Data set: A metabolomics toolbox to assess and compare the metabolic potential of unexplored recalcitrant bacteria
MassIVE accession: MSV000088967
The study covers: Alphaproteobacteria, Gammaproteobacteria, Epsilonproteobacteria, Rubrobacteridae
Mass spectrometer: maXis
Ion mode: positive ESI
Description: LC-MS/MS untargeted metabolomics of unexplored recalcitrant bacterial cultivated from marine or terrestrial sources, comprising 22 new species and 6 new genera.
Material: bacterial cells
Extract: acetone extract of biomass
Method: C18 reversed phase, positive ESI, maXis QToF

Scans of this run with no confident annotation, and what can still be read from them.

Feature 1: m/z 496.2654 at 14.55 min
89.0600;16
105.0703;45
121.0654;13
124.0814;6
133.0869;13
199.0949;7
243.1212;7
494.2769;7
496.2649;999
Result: Fragments with one fitting formula: 133.0869 C6H13O3+, 121.0654 C8H9O+, 105.0703 C8H9+, 89.0600 C4H9O2+. Often a marker: 133.0869 (polyethylene glycol unit), 89.0600 (polyethylene glycol unit); isomers are possible.

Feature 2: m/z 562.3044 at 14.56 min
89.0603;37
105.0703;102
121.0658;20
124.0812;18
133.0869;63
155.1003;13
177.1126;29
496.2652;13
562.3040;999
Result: Fragments with one fitting formula: 133.0869 C6H13O3+, 121.0658 C8H9O+, 105.0703 C8H9+, 89.0603 C4H9O2+. Often a marker: 133.0869 (polyethylene glycol unit), 89.0603 (polyethylene glycol unit); isomers are possible.

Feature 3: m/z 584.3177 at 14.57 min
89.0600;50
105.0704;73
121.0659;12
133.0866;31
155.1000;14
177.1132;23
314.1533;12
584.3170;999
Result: Fragments with one fitting formula: 133.0866 C6H13O3+, 121.0659 C8H9O+, 105.0704 C8H9+, 89.0600 C4H9O2+. Often a marker: 133.0866 (polyethylene glycol unit), 89.0600 (polyethylene glycol unit); isomers are possible.

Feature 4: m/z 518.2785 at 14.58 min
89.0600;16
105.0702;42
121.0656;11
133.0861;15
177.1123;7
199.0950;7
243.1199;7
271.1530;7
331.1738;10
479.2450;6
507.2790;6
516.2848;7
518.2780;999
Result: Fragments with one fitting formula: 121.0656 C8H9O+, 105.0702 C8H9+, 89.0600 C4H9O2+. Often a marker: 89.0600 (polyethylene glycol unit); isomers are possible.

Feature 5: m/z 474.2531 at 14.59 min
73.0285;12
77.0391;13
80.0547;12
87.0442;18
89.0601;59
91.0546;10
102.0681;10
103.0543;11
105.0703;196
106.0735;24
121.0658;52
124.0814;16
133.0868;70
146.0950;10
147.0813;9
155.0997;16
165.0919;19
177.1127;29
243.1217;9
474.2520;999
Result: Fragments with one fitting formula: 133.0868 C6H13O3+, 121.0658 C8H9O+, 105.0703 C8H9+, 103.0543 C8H7+, 91.0546 C7H7+, 89.0601 C4H9O2+, 87.0442 C4H7O2+, 77.0391 C6H5+, 73.0285 C3H5O2+. Often a marker: 133.0868 (polyethylene glycol unit), 89.0601 (polyethylene glycol unit); isomers are possible.

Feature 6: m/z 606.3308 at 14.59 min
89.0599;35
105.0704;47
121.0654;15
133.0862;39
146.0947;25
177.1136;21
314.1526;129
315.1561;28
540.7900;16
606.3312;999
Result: Fragments with one fitting formula: 133.0862 C6H13O3+, 121.0654 C8H9O+, 105.0704 C8H9+, 89.0599 C4H9O2+. Often a marker: 133.0862 (polyethylene glycol unit), 89.0599 (polyethylene glycol unit); isomers are possible.

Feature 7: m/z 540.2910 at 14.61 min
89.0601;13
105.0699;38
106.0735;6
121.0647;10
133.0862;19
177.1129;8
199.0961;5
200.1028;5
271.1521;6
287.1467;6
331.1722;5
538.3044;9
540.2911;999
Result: Fragments with one fitting formula: 105.0699 C8H9+, 89.0601 C4H9O2+. Often a marker: 89.0601 (polyethylene glycol unit); isomers are possible.

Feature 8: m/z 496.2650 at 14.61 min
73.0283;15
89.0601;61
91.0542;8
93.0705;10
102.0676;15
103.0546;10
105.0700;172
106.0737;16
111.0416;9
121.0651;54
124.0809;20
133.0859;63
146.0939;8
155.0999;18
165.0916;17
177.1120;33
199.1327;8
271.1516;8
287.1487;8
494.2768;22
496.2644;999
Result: Fragments with one fitting formula: 121.0651 C8H9O+, 105.0700 C8H9+, 103.0546 C8H7+, 93.0705 C7H9+, 89.0601 C4H9O2+, 73.0283 C3H5O2+. Often a marker: 89.0601 (polyethylene glycol unit); isomers are possible.

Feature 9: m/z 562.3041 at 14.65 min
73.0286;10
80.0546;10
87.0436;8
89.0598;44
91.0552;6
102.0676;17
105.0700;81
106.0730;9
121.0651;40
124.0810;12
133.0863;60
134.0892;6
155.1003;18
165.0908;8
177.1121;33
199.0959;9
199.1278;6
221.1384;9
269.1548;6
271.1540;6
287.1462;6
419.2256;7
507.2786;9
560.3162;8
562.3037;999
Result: Fragments with one fitting formula: 133.0863 C6H13O3+, 121.0651 C8H9O+, 105.0700 C8H9+, 91.0552 C7H7+, 89.0598 C4H9O2+, 87.0436 C4H7O2+, 73.0286 C3H5O2+. Often a marker: 133.0863 (polyethylene glycol unit), 89.0598 (polyethylene glycol unit); isomers are possible.

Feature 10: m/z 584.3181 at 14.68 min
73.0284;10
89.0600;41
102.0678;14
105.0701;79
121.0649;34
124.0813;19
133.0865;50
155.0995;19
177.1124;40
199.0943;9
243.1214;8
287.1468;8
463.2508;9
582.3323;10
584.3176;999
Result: Fragments with one fitting formula: 133.0865 C6H13O3+, 105.0701 C8H9+, 89.0600 C4H9O2+, 73.0284 C3H5O2+. Often a marker: 133.0865 (polyethylene glycol unit), 89.0600 (polyethylene glycol unit); isomers are possible.

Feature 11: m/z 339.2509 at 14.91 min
71.0860;34 [C5H11+]
155.1429;147 [C10H19O+]
156.1401;33
337.2355;38
339.2509;999 [C18H36NaO4+ (precursor)]
Result: Best ion formula, uncertain: C18H36NaO4+.
Chance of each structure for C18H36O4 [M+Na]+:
- 9,10-Dihydroxystearic acid, CCCCCCCCC(O)C(O)CCCCCCCC(=O)O (0.27)
- none of these (0.73)

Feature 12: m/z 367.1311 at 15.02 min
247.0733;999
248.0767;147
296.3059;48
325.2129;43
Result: Candidate ion formulas, none certain: C18H24O6P+ 0.14.

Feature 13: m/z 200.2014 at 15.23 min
71.0860;17 [C5H11+]
74.0604;29 [C3H8NO+]
88.0761;150 [C4H10NO+]
100.0758;15 [C5H10NO+]
102.0914;86 [C5H12NO+]
116.1072;35 [C6H14NO+]
200.2014;999 [C12H26NO+ (precursor)]
Result: [M+H]+ of C12H25NO; probably Dodecanamide, CCCCCCCCCCCC(N)=O or a near isomer.
Chance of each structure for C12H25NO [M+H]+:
- Dodecanamide, CCCCCCCCCCCC(N)=O (0.82)
- none of these (0.18)

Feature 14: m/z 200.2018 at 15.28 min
74.0604;29 [C3H8NO+]
88.0759;147 [C4H10NO+]
102.0916;92 [C5H12NO+]
116.1078;21 [C6H14NO+]
200.2018;999 [C12H26NO+ (precursor)]
Result: [M+H]+ of C12H25NO; probably Dodecanamide, CCCCCCCCCCCC(N)=O or a near isomer.
Chance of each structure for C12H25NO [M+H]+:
- Dodecanamide, CCCCCCCCCCCC(N)=O (0.82)
- none of these (0.18)

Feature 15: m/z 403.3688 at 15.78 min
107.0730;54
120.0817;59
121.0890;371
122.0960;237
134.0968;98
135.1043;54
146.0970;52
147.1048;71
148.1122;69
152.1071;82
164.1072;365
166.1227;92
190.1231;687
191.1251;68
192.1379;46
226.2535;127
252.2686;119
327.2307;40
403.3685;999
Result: Candidate ion formulas, none certain: C26H47N2O+ 0.83. Top candidate: [M+H]+ of C26H46N2O. Assuming C26H47N2O+: fragments: 252.2686 C17H34N+, 226.2535 C15H32N+, 190.1231 C12H16NO+, 166.1227 C10H16NO+, 164.1072 C10H14NO+, 152.1071 C9H14NO+, 148.1122 C10H14N+, 146.0970 C10H12N+, 134.0968 C9H12N+, 122.0960 C8H12N+, 120.0817 C8H10N+.

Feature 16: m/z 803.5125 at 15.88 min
305.2467;9 [C18H31N3O+•]
357.1503;10 [C24H21O3+]
507.2770;13 [C32H35N4O2+]
579.2979;21 [C35H39N4O4+]
803.5126;999 [C50H67N4O5+ (precursor)]
Result: Best ion formula, uncertain: C50H67N4O5+.
